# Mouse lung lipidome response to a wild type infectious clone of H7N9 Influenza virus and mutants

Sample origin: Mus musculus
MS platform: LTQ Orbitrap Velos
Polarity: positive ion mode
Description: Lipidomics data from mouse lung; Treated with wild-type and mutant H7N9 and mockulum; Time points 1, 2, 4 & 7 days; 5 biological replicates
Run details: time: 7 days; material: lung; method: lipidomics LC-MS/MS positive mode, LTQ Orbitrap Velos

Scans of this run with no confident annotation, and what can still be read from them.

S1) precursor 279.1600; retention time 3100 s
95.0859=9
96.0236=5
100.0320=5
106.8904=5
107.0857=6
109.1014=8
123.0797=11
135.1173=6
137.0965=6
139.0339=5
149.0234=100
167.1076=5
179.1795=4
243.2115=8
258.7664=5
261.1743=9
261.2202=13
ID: Ion C16H23O4+, likely [M+H]+ of C16H22O4; structure open. Likely class: Benzene and substituted derivatives.
Ranked candidates for C16H22O4 [M+H]+: Dibutyl phthalate, CCCCOC(=O)c1ccccc1C(=O)OCCCC (0.10); none of these (0.90)
Peak formulas, by exact mass: 95.0859 = C7H11+; 107.0857 = C8H11+; 109.1014 = C8H13+; 123.0797 = C8H11O+; 135.1173 = C10H15+; 137.0965 = C9H13O+; 149.0234 = C8H5O3+; 167.1076 = C10H15O2+; 179.1795 = C13H23+

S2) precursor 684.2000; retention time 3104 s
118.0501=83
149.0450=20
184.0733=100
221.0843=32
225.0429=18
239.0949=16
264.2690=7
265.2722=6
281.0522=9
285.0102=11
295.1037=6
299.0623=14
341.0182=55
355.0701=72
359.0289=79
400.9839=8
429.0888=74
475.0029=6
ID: Reads as siloxane background ion.

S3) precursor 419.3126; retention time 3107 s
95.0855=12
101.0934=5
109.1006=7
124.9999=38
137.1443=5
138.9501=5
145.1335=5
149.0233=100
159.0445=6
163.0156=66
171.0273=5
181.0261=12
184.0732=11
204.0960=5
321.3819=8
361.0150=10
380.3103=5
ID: Tentative composition C26H43O4+.

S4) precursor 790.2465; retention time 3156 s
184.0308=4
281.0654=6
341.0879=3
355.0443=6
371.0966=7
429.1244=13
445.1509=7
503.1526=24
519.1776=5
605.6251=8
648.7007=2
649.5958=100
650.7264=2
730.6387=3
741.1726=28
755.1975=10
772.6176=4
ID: Reads as siloxane background ion. This scan alone may not settle the call.

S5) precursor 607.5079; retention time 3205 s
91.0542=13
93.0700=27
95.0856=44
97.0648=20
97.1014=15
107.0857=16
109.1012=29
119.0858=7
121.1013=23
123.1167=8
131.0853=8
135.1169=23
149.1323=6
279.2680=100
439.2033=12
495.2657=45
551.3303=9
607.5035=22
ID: Low-mass fragments fit 149.1323 C11H17+, 135.1169 C10H15+, 131.0853 C10H11+, 123.1167 C9H15+, 121.1013 C9H13+, 119.0858 C9H11+, 109.1012 C8H13+, 107.0857 C8H11+, 97.1014 C7H13+, 95.0856 C7H11+, 93.0700 C7H9+, 91.0542 C7H7+.

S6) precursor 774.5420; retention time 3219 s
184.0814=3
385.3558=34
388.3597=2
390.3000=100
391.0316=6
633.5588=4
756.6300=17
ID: Tentative composition C45H77NO7P+. This scan alone may not settle the call.
Peak formulas, by exact mass: 390.3000 = C24H40NO3+; 633.5588 = C44H73O2+

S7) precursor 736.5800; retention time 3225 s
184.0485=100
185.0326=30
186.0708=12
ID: Tentative composition C40H83NO8P+. This scan alone may not settle the call.

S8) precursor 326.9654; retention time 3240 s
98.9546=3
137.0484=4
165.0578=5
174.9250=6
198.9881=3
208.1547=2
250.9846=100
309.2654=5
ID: Formula candidates: C12H8ClN2O3S2+ 0.27.

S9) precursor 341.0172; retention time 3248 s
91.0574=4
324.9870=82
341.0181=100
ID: Reads as inorganic or metal-containing ion.

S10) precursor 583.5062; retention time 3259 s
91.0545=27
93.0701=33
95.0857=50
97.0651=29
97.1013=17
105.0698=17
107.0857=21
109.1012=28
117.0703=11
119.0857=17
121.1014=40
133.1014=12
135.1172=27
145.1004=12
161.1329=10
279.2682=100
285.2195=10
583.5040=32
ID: Tentative composition C39H67O3+.
Peak formulas, by exact mass: 91.0545 = C7H7+; 93.0701 = C7H9+; 95.0857 = C7H11+; 97.0651 = C6H9O+; 97.1013 = C7H13+; 105.0698 = C8H9+; 107.0857 = C8H11+; 109.1012 = C8H13+; 117.0703 = C9H9+; 119.0857 = C9H11+; 121.1014 = C9H13+; 133.1014 = C10H13+; 135.1172 = C10H15+; 145.1004 = C11H13+; 161.1329 = C12H17+; 279.2682 = C19H35O+; 583.5040 = C39H67O3+ precursor

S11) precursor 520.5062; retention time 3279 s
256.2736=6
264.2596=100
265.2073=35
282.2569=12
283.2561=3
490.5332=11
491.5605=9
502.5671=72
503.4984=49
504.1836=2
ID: The ion is C34H66NO2+. This scan alone may not settle the call. Much of the strong signal is not assigned to this ion.

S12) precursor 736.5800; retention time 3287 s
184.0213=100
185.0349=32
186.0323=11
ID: Tentative composition C40H83NO8P+. This scan alone may not settle the call.

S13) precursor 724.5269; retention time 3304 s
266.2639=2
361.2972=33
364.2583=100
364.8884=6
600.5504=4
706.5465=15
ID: Tentative composition C41H75NO7P+.

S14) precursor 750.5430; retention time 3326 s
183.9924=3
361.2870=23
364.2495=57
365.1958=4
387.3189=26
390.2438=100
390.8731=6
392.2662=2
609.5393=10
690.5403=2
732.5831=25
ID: Likely the lipid PE 38:4 (C43H78NO8P, [M+H-H2O]+).
Peak formulas, by exact mass: 361.2870 = C20H42O3P+; 364.2495 = C21H34NO4+; 390.2438 = C26H32NO2+; 609.5393 = C38H74O3P+

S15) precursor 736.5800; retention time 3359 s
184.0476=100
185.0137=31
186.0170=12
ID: Tentative composition C40H83NO8P+. This scan alone may not settle the call. Much of the strong signal is not assigned to this ion.
